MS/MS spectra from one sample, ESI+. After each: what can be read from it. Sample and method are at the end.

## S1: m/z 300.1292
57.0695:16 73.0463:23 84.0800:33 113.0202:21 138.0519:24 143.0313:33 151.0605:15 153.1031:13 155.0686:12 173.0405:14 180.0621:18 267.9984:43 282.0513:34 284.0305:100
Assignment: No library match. Formula: undetermined. Small ions: 151.0605 C6H7N4O+, 84.0800 C5H10N+, 57.0695 C4H9+. Often a marker: 84.0800 (lysine or pipecolate immonium); isomers are possible. tR 1.4 min.

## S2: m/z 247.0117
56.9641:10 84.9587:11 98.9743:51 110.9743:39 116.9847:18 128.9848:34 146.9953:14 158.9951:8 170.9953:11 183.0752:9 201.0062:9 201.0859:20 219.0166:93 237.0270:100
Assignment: Reads as calcium adduct ion (CaC7H11O7+). tR 1.4 min.

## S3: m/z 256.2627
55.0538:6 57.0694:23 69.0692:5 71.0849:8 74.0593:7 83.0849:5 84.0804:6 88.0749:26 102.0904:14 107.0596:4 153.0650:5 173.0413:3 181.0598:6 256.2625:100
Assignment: Likely Palmitamide, CCCCCCCCCCCCCCCC(N)=O or a close isomer (C16H33NO, [M+H]+). tR 1.4 min.
Possible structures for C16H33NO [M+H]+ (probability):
  Palmitamide, CCCCCCCCCCCCCCCC(N)=O: 0.43
  not listed: 0.57

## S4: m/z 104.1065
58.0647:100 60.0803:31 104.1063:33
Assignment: [M]+ of C5H14NO; a weak lead is Choline, C[N+](C)(C)CCO or something close to it. tR 1.4 min.
Possible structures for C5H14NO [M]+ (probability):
  Choline, C[N+](C)(C)CCO: 0.46
  not listed: 0.54

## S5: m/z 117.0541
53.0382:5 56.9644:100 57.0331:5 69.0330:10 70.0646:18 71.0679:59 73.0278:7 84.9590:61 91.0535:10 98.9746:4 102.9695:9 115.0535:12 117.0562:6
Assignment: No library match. Formula: undetermined. Small ions: 73.0278 C3H5O2+, 69.0330 C4H5O+, 57.0331 C3H5O+. tR 1.4 min.

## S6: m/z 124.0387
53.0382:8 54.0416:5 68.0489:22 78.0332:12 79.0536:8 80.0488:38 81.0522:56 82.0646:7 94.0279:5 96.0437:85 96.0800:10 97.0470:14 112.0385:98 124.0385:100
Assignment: C6H6NO2+; most likely C6H5NO2 as [M+H]+. No structure assigned. tR 1.4 min.

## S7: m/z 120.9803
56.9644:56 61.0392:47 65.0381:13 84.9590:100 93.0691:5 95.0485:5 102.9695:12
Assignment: Reads as calcium adduct ion (CaCH5O4+). tR 1.4 min.

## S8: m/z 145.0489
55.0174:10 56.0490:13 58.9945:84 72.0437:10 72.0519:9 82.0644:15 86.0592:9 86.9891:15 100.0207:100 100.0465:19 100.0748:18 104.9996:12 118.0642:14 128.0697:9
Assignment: Ion formula probably C6H9O4+. This scan alone may not settle the call. Much of the strong signal is not assigned to this ion. tR 1.4 min.

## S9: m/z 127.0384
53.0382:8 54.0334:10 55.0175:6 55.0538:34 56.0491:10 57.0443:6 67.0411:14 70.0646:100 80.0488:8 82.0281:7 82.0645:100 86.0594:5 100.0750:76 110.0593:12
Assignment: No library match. Formula: undetermined. Small ions: 55.0538 C4H7+, 54.0334 C3H4N+, 53.0382 C4H5+. tR 1.4 min.

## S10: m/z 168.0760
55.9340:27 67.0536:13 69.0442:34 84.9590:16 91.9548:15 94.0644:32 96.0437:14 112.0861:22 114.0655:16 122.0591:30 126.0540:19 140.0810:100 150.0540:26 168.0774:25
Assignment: Ion formula probably C7H10N3O2+. tR 1.4 min.

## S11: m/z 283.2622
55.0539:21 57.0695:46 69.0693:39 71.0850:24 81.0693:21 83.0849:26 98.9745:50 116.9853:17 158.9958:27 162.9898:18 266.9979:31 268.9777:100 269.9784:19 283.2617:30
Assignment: Ion formula probably C18H35O2+. This scan alone may not settle the call. tR 1.4 min.

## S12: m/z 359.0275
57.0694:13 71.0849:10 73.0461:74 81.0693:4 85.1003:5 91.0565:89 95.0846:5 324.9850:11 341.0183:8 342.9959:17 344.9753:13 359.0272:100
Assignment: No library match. Formula: undetermined. Small ions: 85.1003 C6H13+, 71.0849 C5H11+, 57.0694 C4H9+. tR 1.4 min.

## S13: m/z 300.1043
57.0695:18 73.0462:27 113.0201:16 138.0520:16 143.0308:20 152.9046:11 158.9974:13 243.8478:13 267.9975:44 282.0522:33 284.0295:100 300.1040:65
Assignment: Composition C11H19NNaO7+; not identified further. Another ion of the same compound would help confirm this. tR 1.4 min.

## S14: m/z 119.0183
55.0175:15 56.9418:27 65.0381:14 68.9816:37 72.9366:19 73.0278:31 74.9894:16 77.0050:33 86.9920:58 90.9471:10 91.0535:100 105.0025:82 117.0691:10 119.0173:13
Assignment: Reads as magnesium adduct ion (MgC2H7O4+). tR 1.5 min.

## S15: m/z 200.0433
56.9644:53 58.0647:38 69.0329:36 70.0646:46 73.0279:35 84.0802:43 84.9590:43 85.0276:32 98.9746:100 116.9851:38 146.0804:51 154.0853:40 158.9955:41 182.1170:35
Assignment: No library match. Formula: undetermined. Small ions: 69.0329 C4H5O+. tR 1.5 min.

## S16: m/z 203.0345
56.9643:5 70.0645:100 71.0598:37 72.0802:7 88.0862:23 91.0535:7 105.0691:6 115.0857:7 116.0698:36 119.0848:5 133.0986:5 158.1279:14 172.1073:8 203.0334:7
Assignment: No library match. Formula: undetermined. Small ions: 105.0691 C8H9+. tR 1.5 min.

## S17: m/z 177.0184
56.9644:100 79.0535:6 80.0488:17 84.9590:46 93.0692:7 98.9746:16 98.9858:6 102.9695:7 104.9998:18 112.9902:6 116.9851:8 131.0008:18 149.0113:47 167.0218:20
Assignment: Reads as calcium adduct ion (CaC4H8N3ONa+). tR 1.5 min.

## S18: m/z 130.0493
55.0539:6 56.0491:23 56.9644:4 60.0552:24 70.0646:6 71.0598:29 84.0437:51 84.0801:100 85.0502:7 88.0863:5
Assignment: Composition C5H8NO3+; not identified further. Much of the strong signal is not assigned to this ion. tR 1.5 min.

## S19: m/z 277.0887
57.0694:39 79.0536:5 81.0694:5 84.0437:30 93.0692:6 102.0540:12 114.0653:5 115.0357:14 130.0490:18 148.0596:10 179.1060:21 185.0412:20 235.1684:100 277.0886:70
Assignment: C9H18NaO8+; most likely C9H18O8 as [M+Na]+. No structure assigned. tR 1.5 min.

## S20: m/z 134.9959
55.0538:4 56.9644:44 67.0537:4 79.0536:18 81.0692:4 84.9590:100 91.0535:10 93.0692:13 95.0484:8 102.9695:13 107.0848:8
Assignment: Reads as calcium adduct ion (CaC2H7O4+). tR 1.5 min.

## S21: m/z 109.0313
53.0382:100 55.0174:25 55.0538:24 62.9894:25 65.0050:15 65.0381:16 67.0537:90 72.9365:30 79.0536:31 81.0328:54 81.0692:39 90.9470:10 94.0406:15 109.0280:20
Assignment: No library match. Formula: undetermined. Neutral losses: C2H6O to 62.9894. tR 1.5 min.

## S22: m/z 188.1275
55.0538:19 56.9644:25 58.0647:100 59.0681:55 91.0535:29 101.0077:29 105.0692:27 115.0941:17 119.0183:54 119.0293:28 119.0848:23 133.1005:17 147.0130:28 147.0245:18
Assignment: Ion formula probably C9H18NO3+. Much of the strong signal is not assigned to this ion. tR 1.5 min.

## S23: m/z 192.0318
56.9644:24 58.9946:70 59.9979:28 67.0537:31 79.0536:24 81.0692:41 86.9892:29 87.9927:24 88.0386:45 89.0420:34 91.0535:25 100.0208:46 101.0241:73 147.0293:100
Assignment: C6H10NO4S+; most likely C6H9NO4S as [M+H]+. No structure assigned. tR 1.5 min.
Possible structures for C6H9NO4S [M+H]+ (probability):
  2-methyl-1,3-thiazolidine-2,4-dicarboxylic acid, CC1(C(=O)O)NC(C(=O)O)CS1: 0.27
  2-(carboxymethyl)-1,3-thiazolidine-4-carboxylic acid, O=C(O)CC1NC(C(=O)O)CS1: 0.09
  thiomorpholine-3,5-dicarboxylic acid, O=C(O)C1CSCC(C(=O)O)N1: 0.08
  not listed: 0.56

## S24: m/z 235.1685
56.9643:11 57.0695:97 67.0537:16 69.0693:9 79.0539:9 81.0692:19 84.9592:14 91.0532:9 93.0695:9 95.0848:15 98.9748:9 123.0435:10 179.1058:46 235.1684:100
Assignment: [M+H]+ of C15H22O2; a weak lead is 3,5-Ditert-butyl-4-hydroxybenzaldehyde, CC(C)(C)c1cc(C=O)cc(C(C)(C)C)c1O or something close to it. tR 1.5 min.
Possible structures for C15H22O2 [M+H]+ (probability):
  3,5-Ditert-butyl-4-hydroxybenzaldehyde, CC(C)(C)c1cc(C=O)cc(C(C)(C)C)c1O: 0.36
  3,5-Di-tert-butylsalicylaldehyde, CC(C)(C)c1cc(C=O)c(O)c(C(C)(C)C)c1: 0.12
  not listed: 0.52

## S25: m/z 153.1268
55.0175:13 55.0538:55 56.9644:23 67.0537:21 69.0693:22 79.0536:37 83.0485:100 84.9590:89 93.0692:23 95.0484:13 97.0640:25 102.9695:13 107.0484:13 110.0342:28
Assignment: C10H17O+; most likely C10H16O as [M+H]+. No structure assigned. tR 1.5 min.
Possible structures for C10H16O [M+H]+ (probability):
  2,4-Decadienal, CCCCCC=CC=CC=O: 0.24
  dec-1-en-4-yn-3-ol, C=CC(O)C#CCCCCC: 0.05
  not listed: 0.71

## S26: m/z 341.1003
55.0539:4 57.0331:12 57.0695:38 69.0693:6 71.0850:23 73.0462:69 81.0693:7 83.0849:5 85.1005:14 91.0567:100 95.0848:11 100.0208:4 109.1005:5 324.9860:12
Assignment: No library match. Formula: undetermined. Small ions: 85.1005 C6H13+, 71.0850 C5H11+, 57.0695 C4H9+. tR 1.5 min.

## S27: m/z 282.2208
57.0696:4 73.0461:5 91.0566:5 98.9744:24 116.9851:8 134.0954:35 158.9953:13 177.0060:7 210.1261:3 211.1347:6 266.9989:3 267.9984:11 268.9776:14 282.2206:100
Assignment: Composition C20H28N+; not identified further. tR 1.5 min.

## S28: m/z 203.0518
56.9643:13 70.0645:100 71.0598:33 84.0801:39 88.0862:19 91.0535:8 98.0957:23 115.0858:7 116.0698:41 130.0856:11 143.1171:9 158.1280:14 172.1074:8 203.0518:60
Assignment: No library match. Formula: undetermined. Small ions: 91.0535 C7H7+, 71.0598 C3H7N2+. tR 1.5 min.

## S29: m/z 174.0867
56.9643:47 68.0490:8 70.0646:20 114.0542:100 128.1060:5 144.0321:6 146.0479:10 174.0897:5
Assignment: Ion formula probably C6H12N3O3+. tR 1.5 min.
Possible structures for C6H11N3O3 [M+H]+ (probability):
  2-oxoarginine, N=C(N)NCCCC(=O)C(=O)O: 0.33
  not listed: 0.67

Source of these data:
Sample origin: Homo sapiens
Acquired on: Orbitrap Fusion Lumos
Extract: cold ethanol protein precipitation
Group: suite 1 material C
Material: plasma (NIST RM 8231 suite)
Method: C18 HSS T3, positive mode
Dataset: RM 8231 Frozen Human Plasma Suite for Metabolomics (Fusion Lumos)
